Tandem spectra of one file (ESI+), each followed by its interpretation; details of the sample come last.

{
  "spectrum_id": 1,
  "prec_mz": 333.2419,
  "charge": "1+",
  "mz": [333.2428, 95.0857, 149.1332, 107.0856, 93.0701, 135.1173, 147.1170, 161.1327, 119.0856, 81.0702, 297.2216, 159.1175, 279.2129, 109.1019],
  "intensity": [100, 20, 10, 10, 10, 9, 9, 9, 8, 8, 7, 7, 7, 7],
  "ann": ["C21H33O3+ (precursor)", "C7H11+", "C11H17+", "C8H11+", "C7H9+", "C10H15+", "C11H15+", "C12H17+", "C9H11+", "C6H9+", "C21H29O+", "C12H15+", "", "C8H13+"]
}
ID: Ion C21H33O3+, likely [M+H]+ of C21H32O3; structure open. Estimated probability 0.90. RT 256 s.
Possible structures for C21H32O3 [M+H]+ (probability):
- CC12CCC3C(CCC4CC(O)CCC43C)C1CC=C2C(=O)CO (in silico) (0.10)
- Alfaxalone, CC(=O)C1CCC2C3CCC4CC(O)CCC4(C)C3C(=O)CC12C (0.07)
- CC(=O)C1=CC(O)C2C3CCC4CC(O)CCC4(C)C3CCC12C (0.06)
- CC(=O)C1CC2C3CCC4CC(O)CCC4(C)C3CCC2(C)C1=O (0.04)
- CC(=O)C12OC1CC1C3CCC4CC(O)CCC4(C)C3CCC12C (0.03)
- none of these (0.70)

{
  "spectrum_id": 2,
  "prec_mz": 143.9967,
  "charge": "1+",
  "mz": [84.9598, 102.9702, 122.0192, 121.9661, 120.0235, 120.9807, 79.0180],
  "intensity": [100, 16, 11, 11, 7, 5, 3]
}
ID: Likely inorganic or metal-containing ion. Estimated probability 0.80. RT 239 s.

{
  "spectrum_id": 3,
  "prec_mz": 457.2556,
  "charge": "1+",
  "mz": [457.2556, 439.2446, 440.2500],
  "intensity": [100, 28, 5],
  "ann": ["C25H38NaO6+ (precursor)", "C25H36NaO5+", ""]
}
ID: Ion C25H38NaO6+, likely [M+Na]+ of C25H38O6; structure open. Estimated probability 0.80. RT 251 s.

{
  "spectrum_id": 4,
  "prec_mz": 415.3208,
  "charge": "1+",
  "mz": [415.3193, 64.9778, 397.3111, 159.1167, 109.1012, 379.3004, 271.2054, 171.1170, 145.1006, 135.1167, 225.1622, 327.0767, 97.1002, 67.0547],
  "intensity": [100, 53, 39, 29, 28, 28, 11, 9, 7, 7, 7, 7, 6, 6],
  "ann": ["C27H43O3+ (precursor)", "", "C27H41O2+", "C12H15+", "C8H13+", "C27H39O+", "C19H27O+", "C13H15+", "C11H13+", "C10H15+", "", "", "C7H13+", "C5H7+"]
}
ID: Ion formula C27H43O3+; adduct and structure open. Class: Steroids and steroid derivatives. Estimated probability 0.93. RT 241 s.
Possible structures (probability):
- delta7-Dafachronic acid, CC(CCCC(C)C1CCC2C3=CCC4CC(=O)CCC4(C)C3CCC21C)C(=O)O as [M+H]+ (0.14)
- CC(CO)CCC(=O)C(C)C1=CCC2C3CC=C4CC(O)CCC4(C)C3CCC12C as [M+H]+ (0.06)
- CC(C=O)CCCC(C)C1C(=O)CC2C3CC=C4CC(O)CCC4(C)C3CCC21C as [M+H]+ (0.03)
- Calcitetrol, C=C1C(=CC=C2CCCC3(C)C2CCC3C(C)CCC(O)C(C)(C)O)CC(O)CC1O as [M+H-H2O]+ (0.03)
- none of these (0.74)

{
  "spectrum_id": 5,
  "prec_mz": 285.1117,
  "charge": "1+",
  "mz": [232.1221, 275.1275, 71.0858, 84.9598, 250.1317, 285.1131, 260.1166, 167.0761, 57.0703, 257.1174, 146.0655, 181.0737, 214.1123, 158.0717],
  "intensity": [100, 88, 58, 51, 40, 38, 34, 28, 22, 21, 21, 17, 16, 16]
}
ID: Likely calcium adduct ion: CaC11H21N2O4+. Estimated probability 0.53. RT 252 s.

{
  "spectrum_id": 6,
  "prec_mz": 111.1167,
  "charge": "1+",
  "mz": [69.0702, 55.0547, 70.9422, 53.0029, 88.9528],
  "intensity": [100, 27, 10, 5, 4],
  "ann": ["C5H9+", "C4H7+", "", "", ""]
}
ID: Ion C8H15+, likely [M+H-H2O]+ of C8H16O; structure open. This scan alone may not settle the call. Estimated probability 0.83. RT 254 s.
Possible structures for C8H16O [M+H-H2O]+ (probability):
- 1-Octen-3-ol, C=CC(O)CCCCC (0.08)
- 2-Octen-4-ol, CC=CC(O)CCCC (0.05)
- 3-methylhept-1-en-3-ol, C=CC(C)(O)CCCC (0.03)
- none of these (0.84)

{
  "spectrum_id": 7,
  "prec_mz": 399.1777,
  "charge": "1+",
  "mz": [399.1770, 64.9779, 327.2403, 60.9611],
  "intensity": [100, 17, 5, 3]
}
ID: Best ion formula, uncertain: C21H28NaO6+. This scan alone may not settle the call. RT 240 s.

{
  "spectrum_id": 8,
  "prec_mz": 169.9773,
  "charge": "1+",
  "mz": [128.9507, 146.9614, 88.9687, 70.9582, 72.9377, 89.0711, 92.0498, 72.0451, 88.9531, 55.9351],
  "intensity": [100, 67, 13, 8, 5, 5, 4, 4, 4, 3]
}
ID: Likely inorganic or metal-containing ion. Estimated probability 0.80. RT 233 s.

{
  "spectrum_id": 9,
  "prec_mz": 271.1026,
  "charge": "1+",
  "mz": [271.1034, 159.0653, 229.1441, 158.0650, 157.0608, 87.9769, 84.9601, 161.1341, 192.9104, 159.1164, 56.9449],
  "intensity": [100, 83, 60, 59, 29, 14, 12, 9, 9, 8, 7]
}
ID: Low-mass fragments fit 157.0608 C6H9N2O3+. No confident formula. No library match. RT 238 s.

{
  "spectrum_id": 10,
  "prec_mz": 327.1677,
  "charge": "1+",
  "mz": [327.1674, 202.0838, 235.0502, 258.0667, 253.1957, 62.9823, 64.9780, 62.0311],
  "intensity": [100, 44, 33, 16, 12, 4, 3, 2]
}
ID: Best ion formula, uncertain: C17H24N2NaO3+. This scan alone may not settle the call. RT 237 s.

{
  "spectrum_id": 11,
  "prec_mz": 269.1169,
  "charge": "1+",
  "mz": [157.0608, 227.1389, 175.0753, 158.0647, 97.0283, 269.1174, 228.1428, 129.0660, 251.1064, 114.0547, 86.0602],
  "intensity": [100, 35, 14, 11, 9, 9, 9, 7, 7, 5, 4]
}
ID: Ion formula C17H17O3+; adduct and structure open. This scan alone may not settle the call. Much of the strong signal is not assigned to this ion. RT 247 s.

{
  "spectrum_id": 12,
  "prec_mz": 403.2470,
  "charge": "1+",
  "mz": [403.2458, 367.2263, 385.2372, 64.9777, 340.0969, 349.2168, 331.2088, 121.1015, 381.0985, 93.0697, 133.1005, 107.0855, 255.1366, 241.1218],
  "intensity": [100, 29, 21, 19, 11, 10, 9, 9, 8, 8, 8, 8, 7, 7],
  "ann": ["C24H35O5+ (precursor)", "C24H31O3+", "C24H33O4+", "", "", "C24H29O2+", "", "C9H13+", "", "C7H9+", "C10H13+", "C8H11+", "", "C16H17O2+"]
}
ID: Best ion formula, uncertain: C24H35O5+. Estimated probability 0.80. RT 237 s.

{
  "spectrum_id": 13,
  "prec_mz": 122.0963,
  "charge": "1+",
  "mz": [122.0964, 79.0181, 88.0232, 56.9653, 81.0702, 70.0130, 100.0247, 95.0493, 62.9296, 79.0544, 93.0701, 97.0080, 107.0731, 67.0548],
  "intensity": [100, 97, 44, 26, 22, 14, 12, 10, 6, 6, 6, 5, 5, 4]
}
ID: Ion formula C8H12N+; adduct and structure open. Much of the strong signal is not assigned to this ion. RT 247 s.

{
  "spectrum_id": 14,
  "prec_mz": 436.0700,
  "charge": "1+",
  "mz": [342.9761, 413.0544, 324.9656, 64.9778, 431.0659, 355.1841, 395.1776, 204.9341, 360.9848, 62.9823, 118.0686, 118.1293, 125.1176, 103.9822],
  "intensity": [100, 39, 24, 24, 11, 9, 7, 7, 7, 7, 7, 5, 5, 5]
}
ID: Likely inorganic or metal-containing ion. Estimated probability 0.80. RT 240 s.

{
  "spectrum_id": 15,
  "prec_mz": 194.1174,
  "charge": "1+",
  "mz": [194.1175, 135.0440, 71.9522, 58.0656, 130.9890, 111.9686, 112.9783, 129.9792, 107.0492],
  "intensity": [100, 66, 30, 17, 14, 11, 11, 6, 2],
  "ann": ["C11H16NO2+ (precursor)", "C8H7O2+", "", "C3H8N+", "", "", "", "", ""]
}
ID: Ion C11H16NO2+, likely [M]+ of C11H16NO2; structure open. Estimated probability 0.81. RT 232 s.
Possible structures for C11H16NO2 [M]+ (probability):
- (4-carboxyphenyl)methyl-trimethylazanium, C[N+](C)(C)Cc1ccc(C(=O)O)cc1 (0.48)
- (3-carboxyphenyl)methyl-trimethylazanium, C[N+](C)(C)Cc1cccc(C(=O)O)c1 (0.03)
- none of these (0.49)

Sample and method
Organism or sample type: Rattus
MS platform: Q Exactive
Preparation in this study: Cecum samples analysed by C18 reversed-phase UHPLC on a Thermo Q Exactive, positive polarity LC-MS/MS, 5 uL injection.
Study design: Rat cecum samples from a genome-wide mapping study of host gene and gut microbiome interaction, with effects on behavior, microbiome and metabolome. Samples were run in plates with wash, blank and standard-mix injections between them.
Material: cecum
Method: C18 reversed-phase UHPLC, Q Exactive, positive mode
Dataset: SEED - Rat Cecum
